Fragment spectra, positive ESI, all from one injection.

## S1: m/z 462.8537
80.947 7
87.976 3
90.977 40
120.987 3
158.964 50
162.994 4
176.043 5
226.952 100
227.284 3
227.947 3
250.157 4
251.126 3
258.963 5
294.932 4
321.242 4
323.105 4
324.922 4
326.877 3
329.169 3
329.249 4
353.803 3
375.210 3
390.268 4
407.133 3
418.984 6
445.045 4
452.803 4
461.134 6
Reads as inorganic or metal-containing ion. RT 573 s.

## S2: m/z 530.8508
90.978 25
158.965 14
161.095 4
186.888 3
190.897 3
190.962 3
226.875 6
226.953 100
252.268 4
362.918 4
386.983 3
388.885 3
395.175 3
Reads as inorganic or metal-containing ion. RT 581 s.

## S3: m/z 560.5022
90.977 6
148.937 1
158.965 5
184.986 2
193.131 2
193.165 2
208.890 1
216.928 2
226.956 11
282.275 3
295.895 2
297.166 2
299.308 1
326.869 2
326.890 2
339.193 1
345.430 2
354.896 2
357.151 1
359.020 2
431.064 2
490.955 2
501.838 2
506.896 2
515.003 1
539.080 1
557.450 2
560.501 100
Best ion formula, uncertain: C36H66NO3+. A better scan would help confirm this. RT 583 s.

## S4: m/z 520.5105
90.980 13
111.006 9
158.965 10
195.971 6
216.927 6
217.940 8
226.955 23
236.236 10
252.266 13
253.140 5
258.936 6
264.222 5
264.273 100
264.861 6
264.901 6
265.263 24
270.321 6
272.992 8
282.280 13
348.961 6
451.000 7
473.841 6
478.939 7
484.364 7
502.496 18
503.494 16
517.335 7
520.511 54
Composition C34H66NO2+; not identified further. Some main peaks are unassigned, so the spectrum may be mixed. RT 583 s.

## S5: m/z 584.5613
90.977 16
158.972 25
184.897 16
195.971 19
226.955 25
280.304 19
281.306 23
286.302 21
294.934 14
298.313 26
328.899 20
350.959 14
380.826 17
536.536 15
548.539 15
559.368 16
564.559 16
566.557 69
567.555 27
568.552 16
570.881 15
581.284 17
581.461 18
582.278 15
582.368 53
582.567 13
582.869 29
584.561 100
Best ion formula, uncertain: C36H74NO4+. Some main peaks are unassigned, so the spectrum may be mixed. RT 586 s.

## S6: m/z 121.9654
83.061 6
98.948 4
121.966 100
Reads as inorganic or metal-containing ion. A better scan would help confirm this. RT 586 s.

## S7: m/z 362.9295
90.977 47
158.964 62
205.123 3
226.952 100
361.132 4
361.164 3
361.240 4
Reads as inorganic or metal-containing ion. RT 587 s.

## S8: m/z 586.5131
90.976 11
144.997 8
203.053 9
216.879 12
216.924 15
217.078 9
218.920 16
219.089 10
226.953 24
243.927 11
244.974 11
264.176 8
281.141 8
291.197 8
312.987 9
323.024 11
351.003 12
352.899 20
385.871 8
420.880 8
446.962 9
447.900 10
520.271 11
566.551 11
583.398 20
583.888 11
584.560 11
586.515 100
Best ion formula, uncertain: C36H69NNaO3+. Another ion of the same compound would help confirm this. Some main peaks are unassigned, so the spectrum may be mixed. RT 590 s.

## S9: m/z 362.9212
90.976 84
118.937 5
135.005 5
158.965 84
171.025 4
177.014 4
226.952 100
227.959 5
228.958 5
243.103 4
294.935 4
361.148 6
Reads as inorganic or metal-containing ion. RT 591 s.

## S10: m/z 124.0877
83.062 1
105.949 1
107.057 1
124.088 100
Best ion formula, uncertain: C6H10N3+. RT 593 s.

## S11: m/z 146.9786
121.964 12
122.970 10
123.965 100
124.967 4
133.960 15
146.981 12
Reads as inorganic or metal-containing ion. RT 594 s.

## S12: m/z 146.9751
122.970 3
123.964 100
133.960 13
Reads as inorganic or metal-containing ion. RT 596 s.

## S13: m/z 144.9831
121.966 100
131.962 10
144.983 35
Best ion formula, uncertain: C5H2N2NaS+. This spectrum alone may not be enough to confirm it. Some main peaks are unassigned, so the spectrum may be mixed. RT 597 s.

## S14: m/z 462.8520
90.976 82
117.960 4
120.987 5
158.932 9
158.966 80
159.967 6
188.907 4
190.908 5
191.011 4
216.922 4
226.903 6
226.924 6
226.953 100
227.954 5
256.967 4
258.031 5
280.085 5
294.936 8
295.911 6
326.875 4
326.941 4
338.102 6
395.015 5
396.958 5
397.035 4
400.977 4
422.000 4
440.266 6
Reads as inorganic or metal-containing ion. RT 598 s.

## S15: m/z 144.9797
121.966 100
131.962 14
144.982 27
Reads as inorganic or metal-containing ion. A better scan would help confirm this. RT 600 s.

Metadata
Organism: Homo sapiens
Acquired on: impact
Time: day 18
Extract: ethanol-water (9:1)
Clinical group: healthy
Material: feces
Method: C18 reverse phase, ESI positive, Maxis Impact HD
Study: Malawi Legume Study
